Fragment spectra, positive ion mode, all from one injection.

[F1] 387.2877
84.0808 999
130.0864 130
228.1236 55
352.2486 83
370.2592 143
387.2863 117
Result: C20H39N2O5+; most likely C20H38N2O5 as [M+H]+. No structure assigned. Class: Carboxylic acids and derivatives. Elutes at 314 s.
Peak assignments: 387.2863: C20H39N2O5+ (precursor); 370.2592: C20H36NO5+; 352.2486: C20H34NO4+; 228.1236: C11H18NO4+; 130.0864: C6H12NO2+; 84.0808: C5H10N+

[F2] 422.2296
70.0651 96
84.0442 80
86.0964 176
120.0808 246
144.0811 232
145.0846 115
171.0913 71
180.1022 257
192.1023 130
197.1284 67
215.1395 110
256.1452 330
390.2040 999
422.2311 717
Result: Candidate ion formulas, none certain: C21H32N3O6+ (90% of fragment height). Top candidate: [M+H]+ of C21H31N3O6. Under C21H32N3O6+: peaks explained: 390.2040 C20H28N3O5+, 256.1452 C15H18N3O+, 215.1395 C10H19N2O3+, 197.1284 C10H17N2O2+, 192.1023 C11H14NO2+, 180.1022 C10H14NO2+, 171.0913 C11H11N2+, 144.0811 C10H10N+, 120.0808 C8H10N+, 86.0964 C5H12N+, 84.0442 C4H6NO+, 70.0651 C4H8N+. Mass differences fit CH4O to 390.2040. Elutes at 315 s.

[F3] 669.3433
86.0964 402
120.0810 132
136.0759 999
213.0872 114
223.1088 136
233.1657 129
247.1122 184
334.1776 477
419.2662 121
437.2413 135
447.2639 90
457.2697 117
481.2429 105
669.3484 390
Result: By mass alone: 136.0759 C8H10NO+, 120.0810 C8H10N+, 86.0964 C5H12N+. Commonly read as 136.0759 (tyrosine immonium), 86.0964 (leucine or isoleucine immonium), though other structures fit. Elutes at 315 s.

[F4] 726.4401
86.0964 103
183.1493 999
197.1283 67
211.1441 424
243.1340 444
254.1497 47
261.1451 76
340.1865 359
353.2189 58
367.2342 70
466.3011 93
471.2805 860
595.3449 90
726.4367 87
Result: Best ion formula, uncertain: C34H60N7O10+. Elutes at 315 s.
Peak assignments: 726.4367: C34H60N7O10+ (precursor); 595.3449: C28H47N6O8+; 471.2805: C22H39N4O7+; 353.2189: C17H29N4O4+; 340.1865: C16H26N3O5+; 254.1497: C12H20N3O3+; 243.1340: C11H19N2O4+; 211.1441: C11H19N2O2+; 197.1283: C10H17N2O2+; 183.1493: C10H19N2O+; 86.0964: C5H12N+

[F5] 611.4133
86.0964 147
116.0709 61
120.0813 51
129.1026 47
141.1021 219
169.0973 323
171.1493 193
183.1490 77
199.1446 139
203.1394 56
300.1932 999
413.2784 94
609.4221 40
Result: C30H55N6O7+; most likely C30H54N6O7 as [M+H]+. No structure assigned. Class: Polypeptides. A better scan would help confirm this. Elutes at 315 s.
Peak assignments: 203.1394: C9H19N2O3+; 199.1446: C10H19N2O2+; 183.1490: C10H19N2O+; 171.1493: C9H19N2O+; 169.0973: C8H13N2O2+; 141.1021: C7H13N2O+; 129.1026: C6H13N2O+; 120.0813: C8H10N+; 116.0709: C5H10NO2+; 86.0964: C5H12N+

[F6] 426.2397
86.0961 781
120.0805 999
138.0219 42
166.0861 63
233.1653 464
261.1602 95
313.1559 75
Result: [M+H]+ of C24H31N3O4; a weak lead is Leu-Phe-Phe, CC(C)CC(N)C(=O)NC(Cc1ccccc1)C(=O)NC(Cc1ccccc1)C(=O)O or something close to it. Class: Polypeptides. Elutes at 317 s.
Peak assignments: 313.1559: C18H21N2O3+; 261.1602: C15H21N2O2+; 233.1653: C14H21N2O+; 166.0861: C9H12NO2+; 120.0805: C8H10N+; 86.0961: C5H12N+
Possible structures for C24H31N3O4 [M+H]+ (probability): Phe-Leu-Phe, CC(C)CC(NC(=O)C(N)Cc1ccccc1)C(=O)NC(Cc1ccccc1)C(=O)O: 25%; Leu-Phe-Phe, CC(C)CC(N)C(=O)NC(Cc1ccccc1)C(=O)NC(Cc1ccccc1)C(=O)O: 14%; Phe-Phe-Leu, CC(C)CC(NC(=O)C(Cc1ccccc1)NC(=O)C(N)Cc1ccccc1)C(=O)O: 4%; Phe-Ile-Phe, CCC(C)C(NC(=O)C(N)Cc1ccccc1)C(=O)NC(Cc1ccccc1)C(=O)O: 3%; something else: 54%

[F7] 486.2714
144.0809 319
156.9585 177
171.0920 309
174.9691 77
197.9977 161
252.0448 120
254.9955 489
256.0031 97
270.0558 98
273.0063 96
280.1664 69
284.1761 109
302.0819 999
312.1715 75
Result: By mass alone: 171.0920 C11H11N2+, 144.0809 C10H10N+. Elutes at 318 s.

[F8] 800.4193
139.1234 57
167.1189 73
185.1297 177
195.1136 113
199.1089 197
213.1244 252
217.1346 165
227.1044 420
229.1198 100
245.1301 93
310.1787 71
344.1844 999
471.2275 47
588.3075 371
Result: C39H58N7O11+; most likely C39H57N7O11 as [M+H]+. No structure assigned. Elutes at 318 s.
Peak assignments: 588.3075: C34H42N3O6+; 471.2275: C29H31N2O4+; 229.1198: C11H13N6+; 227.1044: C11H11N6+; 217.1346: C13H17N2O+; 213.1244: C10H17N2O3+; 195.1136: C10H15N2O2+; 167.1189: C9H15N2O+; 139.1234: C8H15N2+

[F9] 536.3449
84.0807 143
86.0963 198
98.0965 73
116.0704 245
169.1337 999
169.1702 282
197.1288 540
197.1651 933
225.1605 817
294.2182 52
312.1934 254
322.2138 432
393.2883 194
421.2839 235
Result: C25H47N5NaO6+; most likely C25H47N5O6 as [M+Na]+. No structure assigned. Another ion of the same compound would help confirm this. Elutes at 319 s.
Peak assignments: 312.1934: C18H27NNaO2+; 225.1605: C12H21N2O2+; 197.1651: C11H21N2O+; 197.1288: C10H17N2O2+; 169.1702: C10H21N2+; 169.1337: C9H17N2O+; 116.0704: C5H10NO2+; 98.0965: C6H12N+; 86.0963: C5H12N+; 84.0807: C5H10N+

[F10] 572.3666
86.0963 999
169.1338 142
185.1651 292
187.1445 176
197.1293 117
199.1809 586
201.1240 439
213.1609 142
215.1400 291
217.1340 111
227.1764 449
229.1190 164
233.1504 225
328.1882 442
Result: C27H50N5O8+; most likely C27H49N5O8 as [M+H]+. No structure assigned. Elutes at 320 s.
Peak assignments: 233.1504: C10H21N2O4+; 229.1190: C10H17N2O4+; 227.1764: C12H23N2O2+; 217.1340: C13H17N2O+; 215.1400: C10H19N2O3+; 213.1609: C11H21N2O2+; 201.1240: C9H17N2O3+; 199.1809: C11H23N2O+; 197.1293: C10H17N2O2+; 187.1445: C9H19N2O2+; 185.1651: C10H21N2O+; 169.1338: C9H17N2O+; 86.0963: C5H12N+
Possible structures for C27H49N5O8 [M+H]+ (probability): CCC(C)C(N)C(=O)NC(C(=O)NC(CC(=O)O)C(=O)NC(C(=O)NC(C(=O)O)C(C)CC)C(C)CC)C(C)C: 7%; CCC(C)C(NC(=O)C(NC(=O)C(CC(=O)O)NC(=O)C(NC(=O)C(N)CC(C)C)C(C)C)C(C)CC)C(=O)O (in silico): 3%; something else: 90%

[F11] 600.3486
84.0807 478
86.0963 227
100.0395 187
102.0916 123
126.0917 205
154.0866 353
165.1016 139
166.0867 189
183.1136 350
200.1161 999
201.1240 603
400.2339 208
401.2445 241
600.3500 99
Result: By mass alone: 166.0867 C9H12NO2+, 154.0866 C8H12NO2+, 126.0917 C7H12NO+, 102.0916 C5H12NO+, 100.0395 C4H6NO2+, 86.0963 C5H12N+, 84.0807 C5H10N+. Commonly read as 86.0963 (leucine or isoleucine immonium), 84.0807 (lysine or pipecolate immonium), though other structures fit. Elutes at 320 s.

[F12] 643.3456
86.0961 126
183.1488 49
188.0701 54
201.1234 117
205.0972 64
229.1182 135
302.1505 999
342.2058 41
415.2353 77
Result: C32H47N6O8+; most likely C32H46N6O8 as [M+H]+. No structure assigned. Elutes at 322 s.
Peak assignments: 415.2353: C22H31N4O4+; 342.2058: C21H28NO3+; 302.1505: C16H20N3O3+; 229.1182: C10H17N2O4+; 205.0972: C11H13N2O2+; 201.1234: C9H17N2O3+; 188.0701: C11H10NO2+; 183.1488: C10H19N2O+; 86.0961: C5H12N+
Possible structures for C32H46N6O8 [M+H]+ (probability): CCC(C)C(NC(=O)C(N)CC(=O)O)C(=O)NC(C(=O)N1CCCC1C(=O)NC(Cc1c[nH]c2ccccc12)C(=O)O)C(C)CC (in silico): 10%; CCC(C)C(NC(=O)C(NC(=O)C(N)CCC(=O)O)C(C)C)C(=O)N1CCCC1C(=O)NC(Cc1c[nH]c2ccccc12)C(=O)O (in silico): 4%; CCC(C)C(NC(=O)C(CCC(=O)O)NC(=O)C(N)C(C)C)C(=O)NC(Cc1c[nH]c2ccccc12)C(=O)N1CCCC1C(=O)O (in silico): 3%; something else: 83%

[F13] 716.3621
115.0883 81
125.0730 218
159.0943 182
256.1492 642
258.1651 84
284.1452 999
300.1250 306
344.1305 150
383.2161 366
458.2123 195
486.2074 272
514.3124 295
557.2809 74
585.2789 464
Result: Best ion formula, uncertain: C34H50N7O10+. Elutes at 322 s.
Peak assignments: 557.2809: C25H41N4O10+; 486.2074: C21H32N3O10+; 300.1250: C18H14N5+; 284.1452: C9H22N3O7+

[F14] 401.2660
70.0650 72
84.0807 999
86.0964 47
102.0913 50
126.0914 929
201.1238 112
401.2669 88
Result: C20H37N2O6+; most likely C20H36N2O6 as [M+H]+. No structure assigned. Elutes at 322 s.
Peak assignments: 401.2669: C20H37N2O6+ (precursor); 201.1238: C9H17N2O3+; 126.0914: C7H12NO+; 102.0913: C5H12NO+; 86.0964: C5H12N+; 84.0807: C5H10N+; 70.0650: C4H8N+
Possible structures for C20H36N2O6 [M+H]+ (probability): CC(=O)NCCCCC(NC(=O)CCCCCCCCCCC(=O)O)C(=O)O (in silico): 6%; CC(=O)NC(CCCCNC(=O)CCCCCCCCCCC(=O)O)C(=O)O (in silico): 5%; something else: 89%

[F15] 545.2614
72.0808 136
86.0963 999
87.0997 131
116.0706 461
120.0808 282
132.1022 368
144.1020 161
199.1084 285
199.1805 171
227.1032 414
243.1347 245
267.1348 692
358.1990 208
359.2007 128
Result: By mass alone: 144.1020 C7H14NO2+, 132.1022 C6H14NO2+, 120.0808 C8H10N+, 116.0706 C5H10NO2+, 86.0963 C5H12N+, 72.0808 C4H10N+. Commonly read as 120.0808 (phenylalanine immonium), 86.0963 (leucine or isoleucine immonium), though other structures fit. Elutes at 322 s.

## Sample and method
Source: Streptomyces coelicolor
MS platform: Orbitrap ID-X
Sample: extract: butanol; method: Orbitrap ID-X LC-MS/MS
Dataset: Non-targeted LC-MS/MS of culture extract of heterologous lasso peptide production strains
